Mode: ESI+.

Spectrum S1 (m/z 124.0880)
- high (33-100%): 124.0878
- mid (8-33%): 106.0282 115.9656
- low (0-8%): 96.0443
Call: Best ion formula, uncertain: C6H10N3+. This scan alone may not settle the call. RT = 9.4 min

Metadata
Species: Mus musculus
Instrument: Bruker impact HD (Q-TOF)
Preparation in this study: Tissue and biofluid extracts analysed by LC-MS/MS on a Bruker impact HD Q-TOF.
Treatment: poly(I:C) (maternal immune stimulation)
Time: embryonic day 17.5
Material: maternal brain
Dataset: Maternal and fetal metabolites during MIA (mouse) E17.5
Tags: Microbiome, pregnancy, fetomaternal
